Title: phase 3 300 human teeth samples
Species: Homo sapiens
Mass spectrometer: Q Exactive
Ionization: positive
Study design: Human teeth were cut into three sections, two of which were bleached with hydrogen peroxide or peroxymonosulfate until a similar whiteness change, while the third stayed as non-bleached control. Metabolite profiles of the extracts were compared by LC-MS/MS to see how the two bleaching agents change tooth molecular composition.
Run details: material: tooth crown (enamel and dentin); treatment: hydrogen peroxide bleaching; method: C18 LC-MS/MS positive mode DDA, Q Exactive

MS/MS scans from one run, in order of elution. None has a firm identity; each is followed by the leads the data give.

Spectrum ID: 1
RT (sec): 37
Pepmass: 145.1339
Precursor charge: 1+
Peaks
58.0657;0.17 <C3H8N+ loss of C4H9NO>
67.0549;0.10 <C5H7+ loss of C2H10N2O>
70.0656;0.17 <C4H8N+ loss of C3H9NO>
72.0448;0.09 <C3H6NO+ loss of C4H11N>
74.0967;0.16 <C4H12N+ loss of C3H5NO>
76.0397;0.11
83.0496;0.08
84.0448;0.14
84.0810;0.46 <C5H10N+ loss of C2H7NO>
84.9598;0.09
85.0479;0.15
85.0650;0.90 <C5H9O+ loss of C2H8N2>
86.0601;0.12 <C4H8NO+ loss of C3H9N>
86.0682;0.15
86.0966;0.09 <C5H12N+ loss of C2H5NO>
88.0758;0.09 <C4H10NO+ loss of C3H7N>
100.0758;1.00 <C5H10NO+ loss of C2H7N>
100.1123;0.42 <C6H14N+ loss of CH3NO>
101.0600;0.09
102.0913;0.13 <C5H12NO+ loss of C2H5N>
103.9553;0.07
104.0710;0.11
121.9665;0.11
122.0195;0.09
127.0870;0.14
128.0711;0.16
128.1073;0.20 <C7H14NO+ loss of NH3>
145.1338;0.14 <C7H17N2O+ precursor>
Call: C7H17N2O+; most likely C7H16N2O as [M+H]+. No structure assigned.

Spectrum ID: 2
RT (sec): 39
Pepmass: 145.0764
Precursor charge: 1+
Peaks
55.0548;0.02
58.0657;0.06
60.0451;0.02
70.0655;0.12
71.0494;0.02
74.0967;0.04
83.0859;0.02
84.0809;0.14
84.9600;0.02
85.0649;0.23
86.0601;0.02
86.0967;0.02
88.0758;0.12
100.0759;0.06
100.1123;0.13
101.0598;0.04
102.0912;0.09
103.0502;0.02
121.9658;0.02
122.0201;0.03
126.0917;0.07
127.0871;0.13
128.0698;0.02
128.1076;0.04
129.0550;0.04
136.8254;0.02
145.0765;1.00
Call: Best ion formula, uncertain: C9H9N2+. Possibly formed in the source.

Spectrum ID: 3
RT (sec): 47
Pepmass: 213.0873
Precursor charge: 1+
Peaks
70.0655;0.97 <C4H8N+>
72.0811;0.17 <C4H10N+>
84.0447;0.06 <C4H6NO+>
84.0810;0.16 <C5H10N+>
86.0603;0.10 <C4H8NO+>
86.0966;0.12
96.0443;0.08 <C5H6NO+>
98.0602;0.27 <C5H8NO+>
99.0078;0.13 <C4H3O3+>
100.0762;0.06 <C5H10NO+>
112.0760;0.10 <C6H10NO+>
114.0914;0.06 <C6H12NO+ loss of C3HNO3>
115.0869;0.46 <C5H11N2O+ loss of C4H2O3>
126.0914;0.06 <C7H12NO+ loss of C2HNO3>
127.0871;0.20 <C6H11N2O+ loss of C3H2O3>
140.0711;0.06 <C7H10NO2+ loss of C2H3NO2>
141.1026;0.08 <C7H13N2O+ loss of C2O3>
154.0868;0.07 <C8H12NO2+ loss of CHNO2>
167.0817;0.53 <C8H11N2O2+ loss of CH2O2>
167.1182;0.14
168.1022;0.09
169.0978;0.06 <C8H13N2O2+ loss of CO2>
171.0766;0.06 <C7H11N2O3+ loss of C2H2O>
181.1339;0.06
195.0771;1.00 <C9H11N2O3+ loss of H2O>
195.1118;0.17
195.1498;0.06
213.0870;0.13 <C9H13N2O4+ precursor>
Call: Tentatively 4-oxo-4-[(2-oxopiperidin-3-yl)amino]but-2-enoic acid, O=C(O)C=CC(=O)NC1CCCNC1=O or a related isomer (C9H12N2O4, [M+H]+).
Possible structures for C9H12N2O4 [M+H]+ (probability): 4-oxo-4-[(2-oxopiperidin-3-yl)amino]but-2-enoic acid, O=C(O)C=CC(=O)NC1CCCNC1=O (20%) | other (80%)

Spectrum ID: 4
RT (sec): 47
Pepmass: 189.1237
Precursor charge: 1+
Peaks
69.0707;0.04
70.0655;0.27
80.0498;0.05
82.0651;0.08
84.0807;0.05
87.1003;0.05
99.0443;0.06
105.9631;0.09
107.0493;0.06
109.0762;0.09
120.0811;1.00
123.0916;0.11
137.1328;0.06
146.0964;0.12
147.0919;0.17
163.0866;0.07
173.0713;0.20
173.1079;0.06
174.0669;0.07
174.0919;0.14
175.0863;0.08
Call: Ion formula C8H17N2O3+; adduct and structure open.

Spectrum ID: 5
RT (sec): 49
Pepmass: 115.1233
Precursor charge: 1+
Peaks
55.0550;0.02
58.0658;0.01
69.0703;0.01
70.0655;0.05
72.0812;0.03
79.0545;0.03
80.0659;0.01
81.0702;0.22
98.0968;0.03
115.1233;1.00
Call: C6H15N2+; most likely C6H14N2 as [M+H]+. No structure assigned.

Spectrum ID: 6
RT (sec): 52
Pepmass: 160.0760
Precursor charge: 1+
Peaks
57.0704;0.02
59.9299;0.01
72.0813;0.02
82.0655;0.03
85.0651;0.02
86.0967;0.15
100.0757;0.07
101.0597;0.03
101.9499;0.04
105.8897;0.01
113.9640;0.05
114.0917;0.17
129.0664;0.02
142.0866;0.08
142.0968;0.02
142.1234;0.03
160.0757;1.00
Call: Best ion formula, uncertain: C10H10NO+. Another ion of the same compound would help confirm this.

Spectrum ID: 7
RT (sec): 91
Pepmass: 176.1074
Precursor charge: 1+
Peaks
93.9865;0.02
109.0762;0.03
120.0812;0.04
130.0654;0.10 <C9H8N+ loss of C2H6O>
133.0637;0.02
133.0767;0.02
149.0709;0.03
158.0968;1.00 <C11H12N+ loss of H2O>
159.0557;0.08
159.0997;0.02
176.1068;0.29 <C11H14NO+ precursor>
Call: C11H14NO+; most likely C11H13NO as [M+H]+. No structure assigned.

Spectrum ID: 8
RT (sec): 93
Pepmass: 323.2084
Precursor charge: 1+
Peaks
70.0656;0.90 <C4H8N+>
72.0814;0.03
97.0650;0.02
108.9973;0.02
115.0867;0.02
127.0869;0.34 <C6H11N2O+>
135.0560;0.02
155.0818;0.02
163.0505;0.05 <C8H7N2O2+>
169.1339;1.00 <C9H17N2O+>
170.1370;0.05
173.0928;0.05 <C7H13N2O3+>
181.0971;0.02
197.1291;0.25 <C10H17N2O2+>
226.1544;0.03
236.1404;0.06 <C12H18N3O2+ loss of C4H9NO>
254.1503;0.23 <C12H20N3O3+ loss of C4H7N>
256.1427;0.02
314.8636;0.02
323.2072;0.04 <C16H27N4O3+ precursor>
Call: C16H27N4O3+; most likely C16H26N4O3 as [M+H]+. No structure assigned.

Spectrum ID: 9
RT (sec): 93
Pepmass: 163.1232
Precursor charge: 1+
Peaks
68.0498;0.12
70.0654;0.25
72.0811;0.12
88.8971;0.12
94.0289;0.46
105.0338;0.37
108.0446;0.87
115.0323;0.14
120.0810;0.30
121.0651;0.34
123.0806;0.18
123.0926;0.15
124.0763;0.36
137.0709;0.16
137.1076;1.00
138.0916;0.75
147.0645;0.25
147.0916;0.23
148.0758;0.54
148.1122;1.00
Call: Best ion formula, uncertain: C10H15N2+. This scan alone may not settle the call. Much of the strong signal is not assigned to this ion.

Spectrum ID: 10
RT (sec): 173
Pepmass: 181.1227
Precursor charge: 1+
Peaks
71.0495;0.11 <C4H7O+>
72.0812;0.10
72.9375;0.08
81.0703;0.11 <C6H9+>
95.0857;0.36 <C7H11+ loss of C4H6O2>
98.0603;0.06
101.9501;0.23
107.0857;0.16 <C8H11+ loss of C3H6O2>
109.1017;0.14 <C8H13+ loss of C3H4O2>
113.0599;0.24 <C6H9O2+ loss of C5H8>
113.9641;0.58
119.0856;0.15 <C9H11+ loss of C2H6O2>
119.9608;0.08
121.1014;0.09 <C9H13+ loss of C2H4O2>
123.0808;1.00
123.1170;0.29 <C9H15+ loss of C2H2O2>
124.0843;0.18
125.0603;0.12 <C7H9O2+ loss of C4H8>
125.0966;0.13 <C8H13O+ loss of C3H4O>
131.9749;0.08
137.0966;0.24 <C9H13O+ loss of C2H4O>
141.9592;0.18
147.0806;0.10 <C10H11O+ loss of CH6O>
150.0917;0.07
154.1230;0.10
159.9697;0.08
165.0915;0.20 <C10H13O2+ loss of CH4>
166.0862;0.08
Call: C11H17O2+; most likely C11H16O2 as [M+H]+. No structure assigned. This scan alone may not settle the call.
Possible structures for C11H16O2 [M+H]+ (probability): 3,4,4-trimethyl-5-(2-oxopropyl)cyclopent-2-en-1-one, CC(=O)CC1C(=O)C=C(C)C1(C)C (6%) | 3-methyl-2-(3-oxobutyl)cyclohex-2-en-1-one, CC(=O)CCC1=C(C)CCCC1=O (5%) | other (89%)

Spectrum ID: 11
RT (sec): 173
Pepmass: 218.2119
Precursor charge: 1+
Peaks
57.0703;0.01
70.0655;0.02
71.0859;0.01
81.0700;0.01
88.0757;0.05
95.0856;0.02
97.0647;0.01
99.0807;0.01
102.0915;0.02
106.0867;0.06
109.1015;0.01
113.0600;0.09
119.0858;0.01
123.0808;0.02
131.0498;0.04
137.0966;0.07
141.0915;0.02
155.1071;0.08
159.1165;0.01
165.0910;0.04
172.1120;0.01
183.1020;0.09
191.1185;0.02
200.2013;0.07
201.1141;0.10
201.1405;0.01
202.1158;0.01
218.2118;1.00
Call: Ion formula C12H28NO2+; adduct and structure open.

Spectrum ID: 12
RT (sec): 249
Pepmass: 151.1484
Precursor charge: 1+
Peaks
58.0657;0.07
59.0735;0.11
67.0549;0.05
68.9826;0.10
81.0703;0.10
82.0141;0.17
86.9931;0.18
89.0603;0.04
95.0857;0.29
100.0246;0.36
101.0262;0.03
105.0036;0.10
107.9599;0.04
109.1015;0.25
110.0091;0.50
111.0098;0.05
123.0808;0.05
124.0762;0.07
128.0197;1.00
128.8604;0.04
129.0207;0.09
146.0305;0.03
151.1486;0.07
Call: Best ion formula, uncertain: C11H19+. Much of the strong signal is not assigned to this ion.

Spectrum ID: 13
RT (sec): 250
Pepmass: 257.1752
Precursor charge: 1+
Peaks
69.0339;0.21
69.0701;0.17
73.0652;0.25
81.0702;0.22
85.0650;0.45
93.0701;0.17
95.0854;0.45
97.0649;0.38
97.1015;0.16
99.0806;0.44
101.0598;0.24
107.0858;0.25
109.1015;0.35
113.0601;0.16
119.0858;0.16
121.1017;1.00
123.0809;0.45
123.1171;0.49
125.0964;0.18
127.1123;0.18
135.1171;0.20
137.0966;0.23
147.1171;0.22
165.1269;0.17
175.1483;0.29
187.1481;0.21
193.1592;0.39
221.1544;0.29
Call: Losses from the precursor: 2 H2O to 221.1544, CH2O2 + H2O to 193.1592. Tentative formulas, best first: C14H25O4+, score 0.89. If C14H25O4+: assigned ions: 221.1544 C14H21O2+, 193.1592 C13H21O+, 175.1483 C13H19+, 165.1269 C11H17O+, 147.1171 C11H15+, 137.0966 C9H13O+, 135.1171 C10H15+, 127.1123 C8H15O+, 125.0964 C8H13O+, 123.1171 C9H15+, 121.1017 C9H13+, 119.0858 C9H11+, 113.0601 C6H9O2+, 109.1015 C8H13+, 107.0858 C8H11+, 101.0598 C5H9O2+, 99.0806 C6H11O+, 97.1015 C7H13+, 97.0649 C6H9O+, 95.0854 C7H11+, 93.0701 C7H9+, 85.0650 C5H9O+, 81.0702 C6H9+, 73.0652 C4H9O+, 69.0701 C5H9+, 69.0339 C4H5O+. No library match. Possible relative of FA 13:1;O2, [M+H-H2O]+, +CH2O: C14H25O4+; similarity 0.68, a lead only.

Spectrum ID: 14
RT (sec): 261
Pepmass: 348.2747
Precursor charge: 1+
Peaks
69.0703;0.18 <C5H9+>
81.0702;0.19 <C6H9+>
85.1014;0.59 <C6H13+>
93.0701;0.14 <C7H9+>
95.0858;0.25 <C7H11+>
97.0652;0.24 <C6H9O+>
99.0807;0.15 <C6H11O+>
107.0857;0.14 <C8H11+>
109.1014;0.14 <C8H13+>
113.0598;0.16 <C6H9O2+>
113.0963;0.67 <C7H13O+>
121.1014;0.23 <C9H13+>
125.0967;0.21 <C8H13O+>
139.1120;0.35 <C9H15O+>
141.1282;0.14 <C9H17O+>
147.1173;0.15 <C11H15+>
149.0968;0.16 <C10H13O+>
155.1069;0.14 <C9H15O2+>
165.1276;0.29 <C11H17O+>
167.1072;0.14 <C10H15O2+>
169.0861;0.16 <C9H13O3+>
169.1229;0.14 <C10H17O2+>
171.1019;0.17 <C9H15O3+>
185.1179;0.53 <C10H17O3+>
189.1125;0.21 <C9H17O4+>
211.1333;0.15
277.2166;0.87 <C18H29O2+ loss of H9NO3>
295.2272;1.00 <C18H31O3+ loss of 2 H2O + NH3>
Call: Tentatively the lipid FA 18:1;O3 (C18H34O5, [M+NH4]+).

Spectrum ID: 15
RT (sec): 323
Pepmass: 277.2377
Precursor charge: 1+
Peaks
53.9797;0.03
57.0704;0.14 <C4H9+>
60.9687;0.04
71.0858;0.25 <C5H11+>
85.1013;0.13 <C6H13+>
89.0599;0.67
90.1078;0.04
96.9040;0.04
97.0651;0.27 <C6H9O+>
107.0703;0.05 <C4H11O3+>
107.9670;1.00
109.0648;0.05 <C7H9O+>
109.1011;0.05 <C8H13+>
115.0756;0.26 <C6H11O2+>
123.0807;0.08
133.0861;0.05
257.7889;0.05
Call: Best ion formula, uncertain: C15H33O4+.
